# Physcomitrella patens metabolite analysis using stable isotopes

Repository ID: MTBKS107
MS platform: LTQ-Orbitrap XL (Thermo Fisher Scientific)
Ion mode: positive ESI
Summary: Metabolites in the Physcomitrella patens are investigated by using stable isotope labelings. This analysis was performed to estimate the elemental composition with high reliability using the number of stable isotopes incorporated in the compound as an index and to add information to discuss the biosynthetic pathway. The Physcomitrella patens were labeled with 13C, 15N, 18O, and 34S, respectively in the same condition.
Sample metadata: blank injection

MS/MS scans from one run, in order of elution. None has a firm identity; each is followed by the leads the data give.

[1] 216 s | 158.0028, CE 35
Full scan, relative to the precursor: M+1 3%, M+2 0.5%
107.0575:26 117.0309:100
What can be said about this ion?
Reads as inorganic or metal-containing ion. A better scan would help confirm this. Confidence 0.78.

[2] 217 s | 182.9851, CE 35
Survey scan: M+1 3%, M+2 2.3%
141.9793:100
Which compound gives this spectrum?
Reads as inorganic or metal-containing ion. A better scan would help confirm this. Confidence 0.78.

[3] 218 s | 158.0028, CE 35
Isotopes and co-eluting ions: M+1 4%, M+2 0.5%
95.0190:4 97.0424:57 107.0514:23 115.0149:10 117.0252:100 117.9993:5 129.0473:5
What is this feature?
Reads as inorganic or metal-containing ion. A better scan would help confirm this. Confidence 0.76.

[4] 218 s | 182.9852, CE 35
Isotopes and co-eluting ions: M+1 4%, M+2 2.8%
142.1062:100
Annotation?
Reads as inorganic or metal-containing ion. A better scan would help confirm this. Confidence 0.78.

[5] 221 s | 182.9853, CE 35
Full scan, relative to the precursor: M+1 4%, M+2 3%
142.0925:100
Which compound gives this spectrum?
Reads as inorganic or metal-containing ion. A better scan would help confirm this. Confidence 0.78.

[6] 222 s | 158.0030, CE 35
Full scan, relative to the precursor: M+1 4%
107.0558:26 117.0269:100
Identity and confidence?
Reads as inorganic or metal-containing ion. A better scan would help confirm this. Confidence 0.78.

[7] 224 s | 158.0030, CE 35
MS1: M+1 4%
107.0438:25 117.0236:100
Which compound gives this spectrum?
Reads as inorganic or metal-containing ion. A better scan would help confirm this. Confidence 0.78.

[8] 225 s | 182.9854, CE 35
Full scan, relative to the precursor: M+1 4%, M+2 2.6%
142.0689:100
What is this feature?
Reads as inorganic or metal-containing ion. A better scan would help confirm this. Confidence 0.78.
